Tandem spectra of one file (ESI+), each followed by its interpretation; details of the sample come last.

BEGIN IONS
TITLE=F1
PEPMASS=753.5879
86.0972 34
124.9994 26
146.9817 259
184.0732 999
551.5040 91
552.5067 28
570.5209 82 C36H69NNaO2+
571.5249 34
573.4861 129
574.4855 32
613.5554 21
694.5159 83 C38H74NNaO6P+
695.5153 27
697.4781 132
698.4797 39
753.5898 46 C41H83N2NaO6P+ precursor
END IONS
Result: Tentative composition C41H83N2NaO6P+. Retention time: 553 s.

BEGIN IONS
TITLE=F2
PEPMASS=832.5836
86.0970 35
146.9817 181
184.0731 999
185.0752 44
207.9973 53 C3H8NNaO6P+
627.5319 77 C39H72NaO4+
628.5347 27
649.5163 231
650.5201 123
651.5220 30
764.5522 36
773.5099 154 C43H75NaO8P+
774.5120 93
832.5851 204 C46H84NNaO8P+ precursor
END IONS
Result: Tentative composition C46H84NNaO8P+. Retention time: 506 s.

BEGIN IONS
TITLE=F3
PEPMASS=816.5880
86.0967 39
146.9816 145
184.0732 999
185.0772 120
186.0776 49
611.5412 32
612.5428 21
629.5510 188
630.5525 84
631.5552 22
633.5223 61
634.5267 33
757.5152 222 C43H75NaO7P+
758.5168 123
759.5187 33
813.6143 21
816.5867 155 C46H84NNaO7P+ precursor
END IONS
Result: Tentative composition C46H84NNaO7P+. Retention time: 551 s.

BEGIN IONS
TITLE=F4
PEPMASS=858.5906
86.0966 90 C5H12N+
95.0844 85
109.0996 58
146.9815 352
184.0744 186
207.9959 65
264.2698 83 C18H34N+
283.0182 204
603.5349 999 C39H71O4+
604.5374 156
607.4965 61
653.5353 63 C39H73O7+
673.5134 69
675.5305 303 C38H76O7P+
676.5316 156 C44H70NO4+
694.5141 65
731.4991 260 C43H72O7P+
732.4991 198
753.5947 71
754.5942 66
771.4791 63 C41H72O11P+
790.5754 421
791.5788 245 C43H84O10P+
792.5859 61
799.5272 296
800.5427 93 C43H79NO10P+
856.5652 59
858.5979 360
END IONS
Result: Ion C46H85NO11P+, likely [M+H]+ of C46H84NO11P; structure open. Retention time: 503 s.
Chance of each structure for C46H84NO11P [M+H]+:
  0.49 CCCCCCCCC=CCCCCCCCC(=O)OCC(COP(=O)(O)OCCNC(=O)CCCC(=O)O)OC(=O)CCCCCCCC=CCCCCCCCC
  0.51 something else

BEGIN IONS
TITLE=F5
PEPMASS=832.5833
86.0961 62 C5H12N+
146.9814 337
184.0730 999
185.0780 40
207.9974 36
341.3042 53 C21H41O3+
489.2401 32
627.5326 97
628.5364 45
649.5175 553
650.5187 268
651.5248 63
773.5103 367 C43H75NaO8P+
774.5126 185
775.5178 50
832.5815 534 C46H84NNaO8P+ precursor
END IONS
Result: Tentative composition C46H84NNaO8P+. Likely class: Glycerophospholipids. Retention time: 532 s.

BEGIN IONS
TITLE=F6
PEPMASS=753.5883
86.0963 25
124.9999 22
146.9816 30
184.0732 999
570.5244 113
571.5247 47
694.5146 114 C38H74NNaO6P+
695.5197 54
753.5878 64 C41H83N2NaO6P+ precursor
END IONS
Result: Tentative composition C41H83N2NaO6P+. Likely class: Sphingolipids. Retention time: 521 s.

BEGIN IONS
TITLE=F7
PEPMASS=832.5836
86.0966 101 C5H12N+
146.9814 608
184.0731 621
185.0759 26
341.3047 60 C21H41O3+
489.2382 43 C25H39NaO6P+
627.5355 162 C41H71O4+
628.5361 68
629.5483 27
649.5169 999
650.5208 455
651.5215 113
766.5715 25
773.5085 690 C43H75NaO8P+
774.5124 350
775.5179 89
832.5839 984 C46H84NNaO8P+ precursor
END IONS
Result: Tentative composition C46H84NNaO8P+. Likely class: Glycerophospholipids. Retention time: 539 s.

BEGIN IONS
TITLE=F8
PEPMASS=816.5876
86.0964 66 C5H12N+
97.1010 25
124.9990 23
146.9817 347
164.9935 20
184.0730 999
185.0769 91
186.0773 53
341.3070 35
363.2904 22
376.2841 24
611.5390 124
612.5477 44
629.5504 499
630.5538 213
631.5609 68
633.5209 215
634.5262 120
635.5309 27
755.4946 33
757.5151 616 C43H75NaO7P+
758.5170 336
759.5217 77
813.6055 21
814.5729 40
816.5875 521 C46H84NNaO7P+ precursor
END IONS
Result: Tentative composition C46H84NNaO7P+. Likely class: Glycerophospholipids. This scan alone may not settle the call. Retention time: 519 s.

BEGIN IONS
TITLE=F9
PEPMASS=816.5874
86.0963 62 C5H12N+
125.0003 33
146.9815 310
163.1477 22
184.0730 999
185.0765 106
186.0773 38
341.3041 28
611.5389 111
612.5444 52
629.5485 409
630.5542 186
631.5582 61
633.5226 181
634.5250 98
635.5280 21
755.4955 47
756.5019 23
757.5148 617 C43H75NaO7P+
758.5182 306
759.5195 73
814.5662 39
816.5868 496 C46H84NNaO7P+ precursor
END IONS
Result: Tentative composition C46H84NNaO7P+. Likely class: Glycerophospholipids. This scan alone may not settle the call. Retention time: 521 s.

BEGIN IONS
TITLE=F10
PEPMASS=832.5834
86.0967 102 C5H12N+
146.9813 558
147.9844 21
164.9927 22
184.0732 743
185.0765 35
341.3056 65 C21H41O3+
489.2377 43 C25H39NaO6P+
627.5360 157 C41H71O4+
628.5381 76
649.5167 935
650.5201 448
651.5239 97
773.5100 672 C43H75NaO8P+
774.5132 325
775.5146 79
832.5828 999 C46H84NNaO8P+ precursor
END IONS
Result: Tentative composition C46H84NNaO8P+. Retention time: 537 s.

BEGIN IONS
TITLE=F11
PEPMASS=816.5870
86.0968 91 C5H12N+
95.0859 39
97.1011 37
109.1011 36
124.9986 31
146.9811 340
184.0732 999
185.0773 150
186.0754 61
267.2686 38
341.3084 38
363.2920 31
611.5369 79 C39H72NaO3+
612.5439 62 C35H76NNaO3P+
629.5495 539
630.5519 270
631.5621 77 C39H76NaO4+
633.5224 161
634.5278 79
694.5131 42 C38H74NNaO6P+
753.5892 49
755.4998 103
756.4965 40
757.5165 575 C43H75NaO7P+
758.5189 298
759.5186 70
814.5683 56
816.5847 493 C46H84NNaO7P+ precursor
END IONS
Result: Tentative composition C46H84NNaO7P+. This scan alone may not settle the call. Retention time: 506 s.

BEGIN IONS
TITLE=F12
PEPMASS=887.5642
95.0861 45 C7H11+
109.1001 25
123.1160 30
146.9836 27
184.0727 34
203.1792 54 C15H23+
267.2669 49
269.2264 69 C20H29+
283.0194 527 C6H13NaO9P+
284.0227 40
341.3050 434 C21H41O3+
342.3097 98
343.3116 28
395.3198 33
603.5335 37
604.5341 27
605.5455 29
625.5196 26
627.5352 999
628.5388 470
629.5449 98
649.5106 21
757.5140 40
816.5901 34
817.5947 21
832.5849 32
885.5447 85
887.5584 62 C45H85NaO13P+ precursor
END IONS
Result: Ion C45H85NaO13P+, likely [M+Na]+ of C45H85O13P; structure open. This scan alone may not settle the call. Retention time: 537 s.

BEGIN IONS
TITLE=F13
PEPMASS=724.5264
81.0693 39
95.0860 48 C7H11+
97.1015 33
120.9646 61
121.1008 29
135.1162 39
149.1319 26
163.1494 29
164.0080 202 C2H8NNaO4P+
184.0728 147
185.0796 41
186.0773 30
265.2536 66 C18H33O+
279.2681 76 C19H35O+
292.3025 32
305.2818 24
339.2891 999 C21H39O3+
340.2927 110
390.2770 174
391.2792 30
441.2390 34
561.5258 51 C37H69O3+
583.5091 32
584.5133 24
587.5405 63
681.4811 221 C37H71NaO7P+
682.4880 92
724.5272 202 C39H76NNaO7P+ precursor
END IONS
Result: Tentative composition C39H76NNaO7P+. Likely class: Glycerophospholipids. Retention time: 524 s.

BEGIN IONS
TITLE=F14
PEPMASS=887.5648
81.0709 24
97.1004 26
119.0864 31
123.1146 26
146.9845 69
184.0734 63
203.1791 100 C15H23+
269.2266 39
283.0190 491 C6H13NaO9P+
284.0293 39
341.3055 370 C21H41O3+
342.3092 118
395.3136 54 C22H44NaO4+
603.5359 59 C39H71O4+
604.5392 38
605.5473 60 C37H74NaO4+
627.5358 999 C41H71O4+
628.5366 454
629.5437 89
753.6092 22
757.5196 51
758.5172 34
816.5826 55
817.5927 28
832.5785 48
884.6157 23
885.5451 76
887.5630 49 C45H85NaO13P+ precursor
END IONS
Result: Ion C45H85NaO13P+, likely [M+Na]+ of C45H85O13P; structure open. This scan alone may not settle the call. Retention time: 542 s.

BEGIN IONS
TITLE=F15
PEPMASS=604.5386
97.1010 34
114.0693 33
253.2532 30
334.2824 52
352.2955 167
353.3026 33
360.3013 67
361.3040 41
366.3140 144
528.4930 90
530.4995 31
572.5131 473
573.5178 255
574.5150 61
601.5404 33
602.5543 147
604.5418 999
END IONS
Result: Neutral losses: CH4O to 572.5131. Retention time: 545 s.

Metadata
Acquired on: maXis
This injection: blank injection
Method: C18 RP-UPLC, Bruker maXis Impact QTOF
Extract: ethanol
Material: food
Project: ONR - Human Diet - QTOF
Tags: food
Accession: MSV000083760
